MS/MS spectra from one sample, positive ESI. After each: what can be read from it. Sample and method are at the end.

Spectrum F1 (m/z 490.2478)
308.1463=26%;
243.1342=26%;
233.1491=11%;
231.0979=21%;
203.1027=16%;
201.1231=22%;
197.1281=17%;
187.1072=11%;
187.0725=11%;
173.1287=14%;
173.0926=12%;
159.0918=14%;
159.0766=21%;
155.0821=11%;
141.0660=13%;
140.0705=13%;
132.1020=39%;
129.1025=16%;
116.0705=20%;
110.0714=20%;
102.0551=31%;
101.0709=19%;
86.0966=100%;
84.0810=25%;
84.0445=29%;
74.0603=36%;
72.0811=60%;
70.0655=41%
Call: Ion formula probably C20H36N5O9+. Estimated probability 0.61. Eluted at 1.5 min.
Annotated peaks: 70.0655 C4H8N+ | 72.0811 C4H10N+ | 74.0603 C3H8NO+ | 84.0445 C4H6NO+ | 84.0810 C5H10N+ | 86.0966 C5H12N+ | 101.0709 C4H9N2O+ | 102.0551 C4H8NO2+ | 110.0714 C5H8N3+ | 116.0705 C5H10NO2+ | 129.1025 C6H13N2O+ | 132.1020 C6H14NO2+ | 140.0705 C7H10NO2+ | 141.0660 C6H9N2O2+ | 155.0821 C7H11N2O2+ | 159.0766 C6H11N2O3+ | 159.0918 C10H11N2+ | 173.0926 C7H13N2O3+ | 173.1287 C8H17N2O2+ | 187.0725 C7H11N2O4+ | 187.1072 C8H15N2O3+ | 197.1281 C10H17N2O2+ | 201.1231 C9H17N2O3+ | 203.1027 C8H15N2O4+ | 231.0979 C9H15N2O5+ | 233.1491 C10H21N2O4+ | 243.1342 C11H19N2O4+ | 308.1463 C11H22N3O7+ (loss of C9H14N2O2)

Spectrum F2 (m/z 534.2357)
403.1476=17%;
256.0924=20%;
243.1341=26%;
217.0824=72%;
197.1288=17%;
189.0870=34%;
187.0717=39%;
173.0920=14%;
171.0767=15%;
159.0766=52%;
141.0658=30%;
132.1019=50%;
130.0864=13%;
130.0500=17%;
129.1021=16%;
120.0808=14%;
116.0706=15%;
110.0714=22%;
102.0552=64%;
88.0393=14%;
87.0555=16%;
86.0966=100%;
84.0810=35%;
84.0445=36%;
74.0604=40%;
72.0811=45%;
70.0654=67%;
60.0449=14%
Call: C25H33FN5O7+; most likely C25H32FN5O7 as [M+H]+. No structure assigned. Estimated probability 0.74. Eluted at 1.5 min.
Annotated peaks: 60.0449 C2H6NO+ | 70.0654 C4H8N+ | 72.0811 C4H10N+ | 74.0604 C3H8NO+ | 84.0445 C4H6NO+ | 84.0810 C5H10N+ | 86.0966 C5H12N+ | 87.0555 C3H7N2O+ | 88.0393 C3H6NO2+ | 102.0552 C4H8NO2+ | 110.0714 C5H8N3+ | 116.0706 C5H10NO2+ | 129.1021 C6H13N2O+ | 130.0500 C5H8NO3+ | 130.0864 C6H12NO2+ | 132.1019 C6H14NO2+ | 141.0658 C6H9N2O2+ | 159.0766 C6H11N2O3+ | 171.0767 C7H11N2O3+ | 173.0920 C7H13N2O3+ | 189.0870 C7H13N2O4+ | 256.0924 C10H14N3O5+ | 403.1476 C24H20FN2O3+ (loss of CH13N3O4)
Possible structures for C25H32FN5O7 [M+H]+ (probability): CCOC(=O)c1cn2c3c(c(F)c(N4CCN(C)CC4)c(NC(=O)CCC(N)C(=O)O)c3c1=O)OCC2C (in silico), p=12% | something else, p=88%

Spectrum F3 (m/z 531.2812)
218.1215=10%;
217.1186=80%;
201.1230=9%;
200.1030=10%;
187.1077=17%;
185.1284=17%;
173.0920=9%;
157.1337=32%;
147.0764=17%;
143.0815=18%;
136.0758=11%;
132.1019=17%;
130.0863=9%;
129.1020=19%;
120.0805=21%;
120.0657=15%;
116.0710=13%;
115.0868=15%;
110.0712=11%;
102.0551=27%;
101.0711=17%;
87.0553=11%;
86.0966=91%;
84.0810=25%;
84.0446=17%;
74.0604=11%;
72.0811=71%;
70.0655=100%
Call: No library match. Formula candidates: C27H39N4O7+ 0.09. By mass alone: 173.0920 C7H13N2O3+, 157.1337 C8H17N2O+, 147.0764 C5H11N2O3+, 143.0815 C6H11N2O2+, 116.0710 C5H10NO2+, 115.0868 C5H11N2O+, 110.0712 C5H8N3+, 102.0551 C4H8NO2+, 101.0711 C4H9N2O+, 87.0553 C3H7N2O+, 86.0966 C5H12N+, 84.0810 C5H10N+, 84.0446 C4H6NO+, 74.0604 C3H8NO+, 72.0811 C4H10N+, 70.0655 C4H8N+. Eluted at 1.5 min.

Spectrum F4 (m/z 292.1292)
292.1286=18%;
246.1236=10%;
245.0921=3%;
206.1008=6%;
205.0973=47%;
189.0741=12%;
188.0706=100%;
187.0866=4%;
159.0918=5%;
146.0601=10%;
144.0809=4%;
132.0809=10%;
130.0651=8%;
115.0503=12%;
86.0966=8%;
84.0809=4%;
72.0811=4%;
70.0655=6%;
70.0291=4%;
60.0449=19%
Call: [M+H]+ of C14H17N3O4; probably NC(CO)C(=O)NC(Cc1c[nH]c2ccccc12)C(=O)O or a near isomer. Estimated probability 0.73. Eluted at 1.6 min.
Annotated peaks: 60.0449 C2H6NO+ | 70.0655 C4H8N+ | 84.0809 C5H10N+ | 86.0966 C5H12N+ | 115.0503 C4H7N2O2+ (loss of C10H11NO2) | 130.0651 C9H8N+ (loss of C5H10N2O4) | 132.0809 C9H10N+ (loss of C5H8N2O4) | 146.0601 C9H8NO+ (loss of C5H10N2O3) | 159.0918 C10H11N2+ (loss of C4H7NO4) | 187.0866 C11H11N2O+ (loss of C3H7NO3) | 188.0706 C11H10NO2+ (loss of C3H8N2O2) | 205.0973 C11H13N2O2+ (loss of C3H5NO2) | 246.1236 C13H16N3O2+ (loss of CH2O2) | 292.1286 precursor
Possible structures for C14H17N3O4 [M+H]+ (probability): NC(CO)C(=O)NC(Cc1c[nH]c2ccccc12)C(=O)O, p=73% | something else, p=27%

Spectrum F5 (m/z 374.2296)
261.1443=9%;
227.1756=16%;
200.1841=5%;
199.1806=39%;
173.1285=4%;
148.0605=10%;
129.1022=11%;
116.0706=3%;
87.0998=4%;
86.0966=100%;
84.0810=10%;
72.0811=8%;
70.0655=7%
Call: [M+H]+ of C17H31N3O6; a weak lead is Ile-Ile-Glu, CCC(C)C(N)C(=O)NC(C(=O)NC(CCC(=O)O)C(=O)O)C(C)CC or something close to it. Estimated probability 0.51. Eluted at 1.6 min.
Annotated peaks: 70.0655 C4H8N+ | 72.0811 C4H10N+ | 84.0810 C5H10N+ | 86.0966 C5H12N+ | 129.1022 C6H13N2O+ | 148.0605 C5H10NO4+ | 199.1806 C11H23N2O+ (loss of C6H9NO5) | 227.1756 C12H23N2O2+ (loss of C5H9NO4) | 261.1443 C11H21N2O5+ (loss of C6H11NO)
Possible structures for C17H31N3O6 [M+H]+ (probability): Ile-Ile-Glu, CCC(C)C(N)C(=O)NC(C(=O)NC(CCC(=O)O)C(=O)O)C(C)CC, p=16% | Leu-Leu-Glu, CC(C)CC(N)C(=O)NC(CC(C)C)C(=O)NC(CCC(=O)O)C(=O)O, p=10% | Ile-Leu-Glu, CCC(C)C(N)C(=O)NC(CC(C)C)C(=O)NC(CCC(=O)O)C(=O)O, p=7% | Leu-Ile-Glu, CCC(C)C(NC(=O)C(N)CC(C)C)C(=O)NC(CCC(=O)O)C(=O)O, p=5% | something else, p=62%

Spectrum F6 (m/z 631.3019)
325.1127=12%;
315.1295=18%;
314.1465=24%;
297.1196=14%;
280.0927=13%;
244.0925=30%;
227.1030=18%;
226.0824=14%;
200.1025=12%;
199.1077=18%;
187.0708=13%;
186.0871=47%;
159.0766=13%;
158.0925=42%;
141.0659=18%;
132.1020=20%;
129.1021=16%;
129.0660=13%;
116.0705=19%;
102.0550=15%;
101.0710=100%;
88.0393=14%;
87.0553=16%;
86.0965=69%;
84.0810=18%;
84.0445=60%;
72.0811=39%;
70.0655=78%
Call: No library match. Formula candidates: C24H47N4O15+ 0.11. By mass alone: 159.0766 C6H11N2O3+, 158.0925 C6H12N3O2+, 141.0659 C6H9N2O2+, 129.0660 C5H9N2O2+, 116.0705 C5H10NO2+, 102.0550 C4H8NO2+, 101.0710 C4H9N2O+, 88.0393 C3H6NO2+, 87.0553 C3H7N2O+, 86.0965 C5H12N+, 84.0810 C5H10N+, 84.0445 C4H6NO+, 72.0811 C4H10N+, 70.0655 C4H8N+. Eluted at 1.6 min.

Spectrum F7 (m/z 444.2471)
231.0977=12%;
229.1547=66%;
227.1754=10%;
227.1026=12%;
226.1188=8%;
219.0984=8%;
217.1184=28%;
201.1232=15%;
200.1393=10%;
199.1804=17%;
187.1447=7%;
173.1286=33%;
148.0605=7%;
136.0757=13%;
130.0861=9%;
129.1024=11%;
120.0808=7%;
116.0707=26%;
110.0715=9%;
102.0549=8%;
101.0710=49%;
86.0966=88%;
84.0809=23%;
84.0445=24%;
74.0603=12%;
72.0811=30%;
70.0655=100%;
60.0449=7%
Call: C19H34N5O7+; most likely C19H33N5O7 as [M+H]+. No structure assigned. This scan alone may not settle the call. Estimated probability 0.70. Eluted at 1.6 min.
Annotated peaks: 60.0449 C2H6NO+ | 70.0655 C4H8N+ | 72.0811 C4H10N+ | 74.0603 C3H8NO+ | 84.0445 C4H6NO+ | 84.0809 C5H10N+ | 86.0966 C5H12N+ | 101.0710 C4H9N2O+ | 102.0549 C4H8NO2+ | 110.0715 C5H8N3+ | 116.0707 C5H10NO2+ | 129.1024 C6H13N2O+ | 130.0861 C6H12NO2+ | 136.0757 C8H10NO+ | 148.0605 C5H10NO4+ | 173.1286 C8H17N2O2+ | 187.1447 C9H19N2O2+ | 199.1804 C11H23N2O+ | 200.1393 C9H18N3O2+ | 201.1232 C9H17N2O3+ | 217.1184 C9H17N2O4+ | 219.0984 C8H15N2O5+ | 226.1188 C10H16N3O3+ | 227.1026 C10H15N2O4+ | 227.1754 C12H23N2O2+ | 229.1547 C11H21N2O3+ | 231.0977 C9H15N2O5+

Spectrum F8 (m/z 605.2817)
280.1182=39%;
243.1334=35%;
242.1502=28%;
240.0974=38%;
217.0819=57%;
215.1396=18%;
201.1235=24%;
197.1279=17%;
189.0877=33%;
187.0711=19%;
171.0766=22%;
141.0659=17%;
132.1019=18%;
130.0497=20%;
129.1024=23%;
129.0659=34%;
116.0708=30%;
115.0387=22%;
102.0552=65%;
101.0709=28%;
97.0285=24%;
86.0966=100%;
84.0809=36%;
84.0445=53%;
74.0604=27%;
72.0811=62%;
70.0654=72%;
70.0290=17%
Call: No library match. Formula: undetermined. By mass alone: 171.0766 C7H11N2O3+, 141.0659 C6H9N2O2+, 130.0497 C5H8NO3+, 129.0659 C5H9N2O2+, 116.0708 C5H10NO2+, 115.0387 C5H7O3+, 102.0552 C4H8NO2+, 101.0709 C4H9N2O+, 86.0966 C5H12N+, 84.0809 C5H10N+, 84.0445 C4H6NO+, 74.0604 C3H8NO+, 72.0811 C4H10N+, 70.0654 C4H8N+, 70.0290 C3H4NO+. Eluted at 1.6 min.

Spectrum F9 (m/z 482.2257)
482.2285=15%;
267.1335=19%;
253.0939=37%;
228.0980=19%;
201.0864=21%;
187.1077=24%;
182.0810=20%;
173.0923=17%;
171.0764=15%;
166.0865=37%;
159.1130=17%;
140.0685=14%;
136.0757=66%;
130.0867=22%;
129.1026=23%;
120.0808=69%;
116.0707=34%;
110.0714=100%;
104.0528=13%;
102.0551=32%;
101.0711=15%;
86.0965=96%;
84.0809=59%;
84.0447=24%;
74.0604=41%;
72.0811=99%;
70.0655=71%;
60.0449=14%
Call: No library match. Formula: undetermined. By mass alone: 173.0923 C7H13N2O3+, 171.0764 C7H11N2O3+, 130.0867 C6H12NO2+, 129.1026 C6H13N2O+, 116.0707 C5H10NO2+, 102.0551 C4H8NO2+, 101.0711 C4H9N2O+, 86.0965 C5H12N+, 84.0809 C5H10N+, 84.0447 C4H6NO+, 74.0604 C3H8NO+, 72.0811 C4H10N+, 70.0655 C4H8N+, 60.0449 C2H6NO+. Eluted at 1.6 min.

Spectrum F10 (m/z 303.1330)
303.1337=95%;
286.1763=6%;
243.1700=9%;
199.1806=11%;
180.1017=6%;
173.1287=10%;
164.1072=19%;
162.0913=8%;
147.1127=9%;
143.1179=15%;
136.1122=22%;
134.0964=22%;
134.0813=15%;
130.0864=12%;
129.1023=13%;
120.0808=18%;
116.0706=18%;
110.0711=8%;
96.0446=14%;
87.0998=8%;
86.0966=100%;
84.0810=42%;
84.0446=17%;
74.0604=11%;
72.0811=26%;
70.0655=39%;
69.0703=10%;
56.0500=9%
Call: Ion formula probably C16H19N2O4+. May be an in-source fragment. Estimated probability 0.72. Eluted at 1.6 min.
Annotated peaks: 56.0500 C3H6N+ | 69.0703 C5H9+ | 70.0655 C4H8N+ | 72.0811 C4H10N+ | 74.0604 C3H8NO+ | 84.0446 C4H6NO+ | 84.0810 C5H10N+ | 86.0966 C5H12N+ | 96.0446 C5H6NO+ | 116.0706 C5H10NO2+ (loss of C11H9NO2) | 129.1023 C6H13N2O+ (loss of C10H6O3) | 130.0864 C6H12NO2+ (loss of C10H7NO2) | 134.0813 C5H12NO3+ (loss of C11H7NO) | 134.0964 C9H12N+ (loss of C7H7NO4) | 136.1122 C9H14N+ (loss of C7H5NO4) | 162.0913 C10H12NO+ (loss of C6H7NO3) | 164.1072 C10H14NO+ (loss of C6H5NO3) | 180.1017 C10H14NO2+ (loss of C6H5NO2) | 303.1337 precursor

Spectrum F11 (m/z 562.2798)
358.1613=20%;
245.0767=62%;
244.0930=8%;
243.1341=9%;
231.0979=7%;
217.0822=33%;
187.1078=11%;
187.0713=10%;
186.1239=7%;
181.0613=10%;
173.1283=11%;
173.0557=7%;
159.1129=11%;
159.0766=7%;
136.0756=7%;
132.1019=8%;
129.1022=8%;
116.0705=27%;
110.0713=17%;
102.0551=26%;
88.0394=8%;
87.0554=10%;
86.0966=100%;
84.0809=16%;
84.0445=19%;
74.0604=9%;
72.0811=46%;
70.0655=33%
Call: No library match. Formula: undetermined. By mass alone: 173.0557 C6H9N2O4+, 159.0766 C6H11N2O3+, 116.0705 C5H10NO2+, 110.0713 C5H8N3+, 102.0551 C4H8NO2+, 88.0394 C3H6NO2+, 87.0554 C3H7N2O+, 86.0966 C5H12N+, 84.0809 C5H10N+, 84.0445 C4H6NO+, 74.0604 C3H8NO+, 72.0811 C4H10N+, 70.0655 C4H8N+. Eluted at 1.6 min.

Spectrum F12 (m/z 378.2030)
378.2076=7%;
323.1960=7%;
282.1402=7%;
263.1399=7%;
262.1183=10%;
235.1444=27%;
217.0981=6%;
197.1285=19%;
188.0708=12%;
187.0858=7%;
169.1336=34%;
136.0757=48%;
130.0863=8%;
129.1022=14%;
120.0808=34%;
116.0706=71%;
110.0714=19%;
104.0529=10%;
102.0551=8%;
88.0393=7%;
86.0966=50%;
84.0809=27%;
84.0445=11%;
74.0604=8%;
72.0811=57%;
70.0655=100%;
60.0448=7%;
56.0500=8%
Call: [M+H]+ of C19H27N3O5; a weak lead is Val-Tyr-Pro, CC(C)C(N)C(=O)NC(Cc1ccc(O)cc1)C(=O)N1CCCC1C(=O)O or something close to it. Likely class: Carboxylic acids and derivatives. Estimated probability 0.52. Eluted at 1.6 min.
Annotated peaks: 56.0500 C3H6N+ | 60.0448 C2H6NO+ | 70.0655 C4H8N+ | 72.0811 C4H10N+ | 74.0604 C3H8NO+ | 84.0445 C4H6NO+ | 84.0809 C5H10N+ | 86.0966 C5H12N+ | 88.0393 C3H6NO2+ | 102.0551 C4H8NO2+ | 110.0714 C5H8N3+ | 116.0706 C5H10NO2+ | 129.1022 C6H13N2O+ | 130.0863 C6H12NO2+ | 136.0757 C8H10NO+ | 169.1336 C9H17N2O+ | 187.0858 C11H11N2O+ (loss of C8H17NO4) | 188.0708 C11H10NO2+ (loss of C8H18N2O3) | 197.1285 C10H17N2O2+ (loss of C9H11NO3) | 217.0981 C12H13N2O2+ (loss of C7H15NO3) | 235.1444 C13H19N2O2+ (loss of C6H9NO3) | 262.1183 C13H16N3O3+ (loss of C6H12O2) | 263.1399 C14H19N2O3+ (loss of C5H9NO2) | 323.1960 C17H27N2O4+ (loss of C2HNO)
Possible structures for C19H27N3O5 [M+H]+ (probability): Val-Tyr-Pro, CC(C)C(N)C(=O)NC(Cc1ccc(O)cc1)C(=O)N1CCCC1C(=O)O, p=25% | Tyr-Val-Pro, CC(C)C(NC(=O)C(N)Cc1ccc(O)cc1)C(=O)N1CCCC1C(=O)O, p=21% | something else, p=54%

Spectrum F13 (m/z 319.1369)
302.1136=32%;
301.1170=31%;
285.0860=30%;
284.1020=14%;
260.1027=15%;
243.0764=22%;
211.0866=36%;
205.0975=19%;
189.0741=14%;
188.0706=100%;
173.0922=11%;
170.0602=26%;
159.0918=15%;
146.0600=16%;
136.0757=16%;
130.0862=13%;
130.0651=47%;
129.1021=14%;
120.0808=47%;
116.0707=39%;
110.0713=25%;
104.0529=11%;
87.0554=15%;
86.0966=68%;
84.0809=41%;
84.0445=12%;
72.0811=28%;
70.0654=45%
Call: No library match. Formula candidates: C13H20N4NaO4+ 0.21. By mass alone: 173.0922 C7H13N2O3+, 159.0918 C10H11N2+, 130.0651 C9H8N+, 116.0707 C5H10NO2+, 110.0713 C5H8N3+, 87.0554 C3H7N2O+, 86.0966 C5H12N+, 84.0809 C5H10N+, 84.0445 C4H6NO+, 72.0811 C4H10N+, 70.0654 C4H8N+. Eluted at 1.6 min.

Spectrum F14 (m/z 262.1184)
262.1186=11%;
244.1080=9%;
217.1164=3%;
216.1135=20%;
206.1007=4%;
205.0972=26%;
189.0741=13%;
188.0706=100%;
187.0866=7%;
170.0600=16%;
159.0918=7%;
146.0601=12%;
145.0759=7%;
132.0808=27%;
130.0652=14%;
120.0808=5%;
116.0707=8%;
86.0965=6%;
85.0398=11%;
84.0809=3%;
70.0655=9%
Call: [M+H]+ of C13H15N3O3; a weak lead is Glycyl-tryptophan, NCC(=O)NC(Cc1c[nH]c2ccccc12)C(=O)O or something close to it. Likely class: Carboxylic acids and derivatives. Estimated probability 0.66. Eluted at 1.6 min.
Annotated peaks: 70.0655 C4H8N+ (loss of C9H8N2O3) | 85.0398 C3H5N2O+ (loss of C10H11NO2) | 86.0965 C5H12N+ (loss of C8H4N2O3) | 116.0707 C5H10NO2+ (loss of C8H6N2O) | 130.0652 C9H8N+ (loss of C4H8N2O3) | 132.0808 C9H10N+ (loss of C4H6N2O3) | 145.0759 C9H9N2+ (loss of C4H7NO3) | 146.0601 C9H8NO+ (loss of C4H8N2O2) | 159.0918 C10H11N2+ (loss of C3H5NO3) | 170.0600 C11H8NO+ (loss of C2H8N2O2) | 187.0866 C11H11N2O+ (loss of C2H5NO2) | 188.0706 C11H10NO2+ (loss of C2H6N2O) | 205.0972 C11H13N2O2+ (loss of C2H3NO) | 216.1135 C12H14N3O+ (loss of CH2O2) | 244.1080 C13H14N3O2+ (loss of H2O) | 262.1186 precursor
Possible structures for C13H15N3O3 [M+H]+ (probability): Glycyl-tryptophan, NCC(=O)NC(Cc1c[nH]c2ccccc12)C(=O)O, p=66% | something else, p=34%

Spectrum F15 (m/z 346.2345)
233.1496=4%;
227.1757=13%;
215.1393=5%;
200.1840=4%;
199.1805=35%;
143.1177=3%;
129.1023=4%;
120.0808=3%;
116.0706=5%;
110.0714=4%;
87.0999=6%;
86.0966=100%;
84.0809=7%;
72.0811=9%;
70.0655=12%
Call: [M+H]+ of C16H31N3O5; a weak lead is Leu-Leu-Thr, CC(C)CC(N)C(=O)NC(CC(C)C)C(=O)NC(C(=O)O)C(C)O or something close to it. Estimated probability 0.51. Eluted at 1.6 min.
Annotated peaks: 70.0655 C4H8N+ | 72.0811 C4H10N+ | 84.0809 C5H10N+ | 86.0966 C5H12N+ | 116.0706 C5H10NO2+ | 199.1805 C11H23N2O+ (loss of C5H9NO4) | 215.1393 C10H19N2O3+ (loss of C6H13NO2) | 227.1757 C12H23N2O2+ (loss of C4H9NO3)

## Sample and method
Sample origin: Mus musculus
Instrument: QExactive
Preparation in this study: Fecal pellets dried, homogenized, extracted with 50% methanol, resuspended in 50:50 methanol/water. UHPLC Kinetex C18 with water/acetonitrile 0.1% formic acid gradient, Q Exactive, positive mode, data-dependent MS2.
Material: feces
Time: 1 week
Strain: DBA/2J
Study: Mouse Paroxetine administration
Tags: fecal metabolome, paroxetine, mouse
